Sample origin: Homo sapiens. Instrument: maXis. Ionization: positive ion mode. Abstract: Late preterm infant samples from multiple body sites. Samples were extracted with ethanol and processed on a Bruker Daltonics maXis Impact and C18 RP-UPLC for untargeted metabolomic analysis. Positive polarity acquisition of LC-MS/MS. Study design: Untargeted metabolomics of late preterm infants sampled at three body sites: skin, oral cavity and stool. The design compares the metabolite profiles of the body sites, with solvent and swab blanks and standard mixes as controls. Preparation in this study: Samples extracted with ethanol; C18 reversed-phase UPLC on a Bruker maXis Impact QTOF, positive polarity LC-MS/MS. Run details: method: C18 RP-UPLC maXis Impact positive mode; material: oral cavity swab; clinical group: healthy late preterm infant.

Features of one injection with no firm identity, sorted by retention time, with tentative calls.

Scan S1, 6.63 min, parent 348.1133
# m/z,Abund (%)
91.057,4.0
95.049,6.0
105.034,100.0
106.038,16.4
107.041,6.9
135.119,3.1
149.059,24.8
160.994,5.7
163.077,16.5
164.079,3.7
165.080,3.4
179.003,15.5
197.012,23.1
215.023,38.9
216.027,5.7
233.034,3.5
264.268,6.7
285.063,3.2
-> No confident formula. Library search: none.

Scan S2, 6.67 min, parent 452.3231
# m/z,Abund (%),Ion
89.059,19.4,C4H9O2+
101.095,10.0,C6H13O+
105.032,14.8,C7H5O+
107.070,9.2,C4H11O3+
111.044,13.3,C6H7O2+
127.077,6.3,C7H11O2+
145.123,27.0,C8H17O2+
149.060,9.4,C9H9O2+
155.071,100.0,C8H11O3+
156.072,9.7,
157.086,22.0,C8H13O3+
163.030,5.3,
163.134,43.7,C8H19O3+
173.081,12.7,C8H13O4+
215.024,8.4,
217.107,16.0,C10H17O5+
255.161,11.1,
261.133,7.3,
285.065,7.6,
295.073,15.6,
317.196,25.9,
331.153,5.3,
-> [M+NH4]+ of C22H42O8; probably Bis[2-(2-butoxyethoxy)ethyl] hexandioate, CCCCOCCOCCOC(=O)CCCCC(=O)OCCOCCOCCCC or a near isomer.
Chance of each structure for C22H42O8 [M+NH4]+: Bis[2-(2-butoxyethoxy)ethyl] hexandioate, CCCCOCCOCCOC(=O)CCCCC(=O)OCCOCCOCCCC 44%; bis[2-[2-(2-methylpropoxy)ethoxy]ethyl] hexanedioate, CC(C)COCCOCCOC(=O)CCCCC(=O)OCCOCCOCC(C)C 8%; bis[2-(2-butoxyethoxy)ethyl] 2-propylpropanedioate, CCCCOCCOCCOC(=O)C(CCC)C(=O)OCCOCCOCCCC 4%; other 44%

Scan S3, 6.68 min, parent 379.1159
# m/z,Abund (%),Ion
105.034,78.5,C7H5O+
106.036,8.0,
149.060,3.8,
163.075,100.0,
164.079,10.9,
337.204,3.7,
-> C20H20NaO6+; most likely C20H20O6 as [M+Na]+. No structure assigned.
Chance of each structure for C20H20O6 [M+Na]+: CC(COC(=O)C(C)OC(=O)c1ccccc1)OC(=O)c1ccccc1 (in silico) 6%; CC(COC(=O)c1ccccc1)OC(=O)C(C)OC(=O)c1ccccc1 (in silico) 4%; other 90%

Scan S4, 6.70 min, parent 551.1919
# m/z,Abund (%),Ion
105.033,9.4,C7H5O+
149.060,100.0,C9H9O2+
150.063,10.5,
193.086,8.1,C11H13O3+
-> Ion formula C30H31O10+; adduct and structure open. Class: Benzene and substituted derivatives. A better scan would help confirm this.

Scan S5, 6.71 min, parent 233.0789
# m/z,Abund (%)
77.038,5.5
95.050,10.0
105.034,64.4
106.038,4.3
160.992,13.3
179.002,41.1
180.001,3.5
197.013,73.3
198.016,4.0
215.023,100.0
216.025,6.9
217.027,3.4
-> Ion formula C11H14NaO4+; adduct and structure open. Another ion of the same compound would help confirm this. Much of the strong signal is not assigned to this ion.

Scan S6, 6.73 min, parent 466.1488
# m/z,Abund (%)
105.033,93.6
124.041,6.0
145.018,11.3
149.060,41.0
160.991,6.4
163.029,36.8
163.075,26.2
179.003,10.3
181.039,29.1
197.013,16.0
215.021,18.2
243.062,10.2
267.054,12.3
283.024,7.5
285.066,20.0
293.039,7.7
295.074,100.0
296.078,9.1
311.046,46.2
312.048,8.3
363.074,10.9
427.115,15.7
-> Ranked ion formulas (unconfirmed): C17H28N3O10S+, score 0.16. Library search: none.

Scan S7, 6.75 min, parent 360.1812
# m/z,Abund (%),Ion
105.034,100.0,C7H5O+
106.037,7.5,
163.076,99.5,C10H11O2+
164.079,9.3,
179.003,4.5,
197.012,7.3,
215.023,11.4,
-> Tentatively Di(propylene glycol) dibenzoate, CC(COCC(C)OC(=O)c1ccccc1)OC(=O)c1ccccc1 (C20H22O5, [M+NH4]+). Class: Benzene and substituted derivatives.
Chance of each structure for C20H22O5 [M+NH4]+: Di(propylene glycol) dibenzoate, CC(COCC(C)OC(=O)c1ccccc1)OC(=O)c1ccccc1 62%; 2-(2-benzoyloxypropoxy)propyl benzoate, CC(COC(=O)c1ccccc1)OCC(C)OC(=O)c1ccccc1 14%; 2-(1-benzoyloxypropan-2-yloxy)propyl benzoate, CC(COC(=O)c1ccccc1)OC(C)COC(=O)c1ccccc1 6%; 3-(3-benzoyloxypropoxy)propyl benzoate, O=C(OCCCOCCCOC(=O)c1ccccc1)c1ccccc1 4%; other 14%

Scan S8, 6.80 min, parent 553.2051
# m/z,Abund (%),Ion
105.034,5.2,C7H5O+
106.050,3.1,
149.060,15.2,C9H9O2+
150.063,1.4,
163.075,4.4,
164.078,1.1,
233.077,1.6,C11H14NaO4+
243.099,0.8,
333.095,23.4,
334.099,5.4,
335.105,1.2,
388.308,1.2,
389.313,0.8,
399.116,1.3,
414.075,0.7,
431.170,16.0,
432.172,2.9,
553.205,100.0,C28H34NaO10+ precursor
-> C28H34NaO10+; most likely C28H34O10 as [M+Na]+. No structure assigned.
Chance of each structure for C28H34O10 [M+Na]+: bis[2-(2-benzoyloxyethoxy)ethyl] hexanedioate, O=C(CCCCC(=O)OCCOCCOC(=O)c1ccccc1)OCCOCCOC(=O)c1ccccc1 7%; O=C(CCC(=O)OCCOCCOC(=O)c1ccccc1)OCCCOCCCOC(=O)c1ccccc1 (in silico) 4%; other 89%

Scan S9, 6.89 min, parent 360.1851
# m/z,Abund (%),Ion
105.035,83.9,C7H5O+
106.037,5.2,
163.077,100.0,C10H11O2+
164.081,10.3,
215.025,4.5,
-> Tentatively Di(propylene glycol) dibenzoate, CC(COCC(C)OC(=O)c1ccccc1)OC(=O)c1ccccc1 (C20H22O5, [M+NH4]+). Class: Benzene and substituted derivatives.
Chance of each structure for C20H22O5 [M+NH4]+: Di(propylene glycol) dibenzoate, CC(COCC(C)OC(=O)c1ccccc1)OC(=O)c1ccccc1 63%; 2-(2-benzoyloxypropoxy)propyl benzoate, CC(COC(=O)c1ccccc1)OCC(C)OC(=O)c1ccccc1 14%; 2-(1-benzoyloxypropan-2-yloxy)propyl benzoate, CC(COC(=O)c1ccccc1)OC(C)COC(=O)c1ccccc1 6%; 3-(3-benzoyloxypropoxy)propyl benzoate, O=C(OCCCOCCCOC(=O)c1ccccc1)c1ccccc1 4%; other 13%

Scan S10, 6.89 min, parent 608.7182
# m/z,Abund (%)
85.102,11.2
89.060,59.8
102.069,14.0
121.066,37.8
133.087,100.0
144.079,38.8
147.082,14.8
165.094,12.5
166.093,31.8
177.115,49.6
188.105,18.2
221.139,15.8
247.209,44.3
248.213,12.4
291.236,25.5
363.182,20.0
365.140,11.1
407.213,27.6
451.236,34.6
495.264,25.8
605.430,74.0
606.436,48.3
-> By mass alone: 89.060 C4H9O2+, 85.102 C6H13+. Commonly read as 89.060 (polyethylene glycol unit), though other structures fit. No confident formula. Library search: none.

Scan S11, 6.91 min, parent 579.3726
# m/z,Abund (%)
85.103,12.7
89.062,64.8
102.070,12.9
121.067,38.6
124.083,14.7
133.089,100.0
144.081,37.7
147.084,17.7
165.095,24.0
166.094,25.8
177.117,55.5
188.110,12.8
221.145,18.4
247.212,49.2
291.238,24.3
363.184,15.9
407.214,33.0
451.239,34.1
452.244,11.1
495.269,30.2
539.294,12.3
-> By mass alone: 89.062 C4H9O2+, 85.103 C6H13+. Commonly read as 89.062 (polyethylene glycol unit), though other structures fit. No confident formula. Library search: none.

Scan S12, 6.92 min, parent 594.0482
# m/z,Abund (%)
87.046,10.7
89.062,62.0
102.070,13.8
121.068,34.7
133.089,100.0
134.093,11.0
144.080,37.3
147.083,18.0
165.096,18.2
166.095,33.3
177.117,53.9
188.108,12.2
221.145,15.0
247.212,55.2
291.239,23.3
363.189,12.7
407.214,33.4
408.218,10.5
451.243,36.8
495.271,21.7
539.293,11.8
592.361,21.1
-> By mass alone: 89.062 C4H9O2+, 87.046 C4H7O2+. Commonly read as 89.062 (polyethylene glycol unit), though other structures fit. No confident formula. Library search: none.

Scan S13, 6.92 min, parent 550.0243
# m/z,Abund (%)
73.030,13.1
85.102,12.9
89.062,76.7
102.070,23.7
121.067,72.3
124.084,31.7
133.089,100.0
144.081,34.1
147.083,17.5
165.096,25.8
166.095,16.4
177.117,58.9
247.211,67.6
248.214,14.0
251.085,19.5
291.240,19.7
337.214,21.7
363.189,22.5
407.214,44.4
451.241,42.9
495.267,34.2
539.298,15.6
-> By mass alone: 85.102 C6H13+, 73.030 C3H5O2+. No confident formula. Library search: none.

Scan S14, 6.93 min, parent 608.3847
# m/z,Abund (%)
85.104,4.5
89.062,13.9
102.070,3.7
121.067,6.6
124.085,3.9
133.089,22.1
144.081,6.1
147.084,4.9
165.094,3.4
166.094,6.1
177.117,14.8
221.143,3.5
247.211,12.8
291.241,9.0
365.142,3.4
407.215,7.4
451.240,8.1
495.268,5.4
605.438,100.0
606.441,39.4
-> Ion formula probably C26H58NO14+. A better scan would help confirm this. Much of the strong signal is not assigned to this ion.

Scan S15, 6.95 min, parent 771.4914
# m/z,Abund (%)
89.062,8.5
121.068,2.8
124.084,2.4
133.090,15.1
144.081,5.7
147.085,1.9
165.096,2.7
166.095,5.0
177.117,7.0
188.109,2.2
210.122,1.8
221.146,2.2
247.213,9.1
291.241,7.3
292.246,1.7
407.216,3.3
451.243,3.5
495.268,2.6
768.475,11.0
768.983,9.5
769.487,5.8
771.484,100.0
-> No confident formula. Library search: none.

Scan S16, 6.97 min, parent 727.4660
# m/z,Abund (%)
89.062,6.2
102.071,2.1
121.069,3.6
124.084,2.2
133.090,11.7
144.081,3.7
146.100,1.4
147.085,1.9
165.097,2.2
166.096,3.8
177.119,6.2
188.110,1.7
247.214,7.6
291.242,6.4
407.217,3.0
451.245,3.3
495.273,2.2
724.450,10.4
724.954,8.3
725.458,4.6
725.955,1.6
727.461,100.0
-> Ion formula probably C37H68NaO12+. Another ion of the same compound would help confirm this.

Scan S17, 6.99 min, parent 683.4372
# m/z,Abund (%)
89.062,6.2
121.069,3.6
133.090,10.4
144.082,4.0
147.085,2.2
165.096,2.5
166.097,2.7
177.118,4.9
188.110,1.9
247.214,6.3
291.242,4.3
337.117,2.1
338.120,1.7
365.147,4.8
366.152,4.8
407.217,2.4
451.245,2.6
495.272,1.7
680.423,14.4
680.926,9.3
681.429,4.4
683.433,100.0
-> Ion formula probably C35H64NaO11+. A better scan would help confirm this.

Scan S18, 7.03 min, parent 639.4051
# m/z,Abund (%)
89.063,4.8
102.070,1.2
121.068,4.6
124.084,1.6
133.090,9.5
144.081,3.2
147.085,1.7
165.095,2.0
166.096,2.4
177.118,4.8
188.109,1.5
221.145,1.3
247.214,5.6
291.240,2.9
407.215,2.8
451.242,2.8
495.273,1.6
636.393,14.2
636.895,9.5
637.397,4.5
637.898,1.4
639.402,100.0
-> Ion formula probably C33H60NaO10+. A better scan would help confirm this.

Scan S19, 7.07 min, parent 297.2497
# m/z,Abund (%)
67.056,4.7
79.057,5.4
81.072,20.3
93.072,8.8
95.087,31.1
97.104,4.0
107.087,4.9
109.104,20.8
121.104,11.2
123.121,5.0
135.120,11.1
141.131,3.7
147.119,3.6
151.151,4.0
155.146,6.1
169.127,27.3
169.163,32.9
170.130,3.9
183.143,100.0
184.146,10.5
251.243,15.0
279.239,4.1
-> Mass differences fit CH2O2 to 251.243. By mass alone: 95.087 C7H11+, 81.072 C6H9+. No confident formula. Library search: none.

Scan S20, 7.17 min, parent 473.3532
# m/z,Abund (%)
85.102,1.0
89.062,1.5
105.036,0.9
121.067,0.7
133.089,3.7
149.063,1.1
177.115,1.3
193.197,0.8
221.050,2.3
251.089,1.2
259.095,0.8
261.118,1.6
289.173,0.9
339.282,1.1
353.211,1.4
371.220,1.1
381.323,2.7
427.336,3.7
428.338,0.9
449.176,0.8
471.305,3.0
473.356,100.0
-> By mass alone: 89.062 C4H9O2+, 85.102 C6H13+. Commonly read as 89.062 (polyethylene glycol unit), though other structures fit. No confident formula. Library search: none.

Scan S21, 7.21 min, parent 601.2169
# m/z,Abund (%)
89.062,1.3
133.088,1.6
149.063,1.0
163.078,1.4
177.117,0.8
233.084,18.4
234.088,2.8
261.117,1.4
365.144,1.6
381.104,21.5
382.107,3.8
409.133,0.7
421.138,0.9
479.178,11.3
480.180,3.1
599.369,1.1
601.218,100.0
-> Ion formula probably C25H38NaO15+. This spectrum alone may not be enough to confirm it.

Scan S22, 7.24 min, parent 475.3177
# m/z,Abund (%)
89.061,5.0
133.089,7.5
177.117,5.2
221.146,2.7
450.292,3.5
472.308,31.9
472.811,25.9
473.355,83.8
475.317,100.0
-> Ion formula probably C27H43N2O5+. This spectrum alone may not be enough to confirm it. Much of the strong signal is not assigned to this ion.
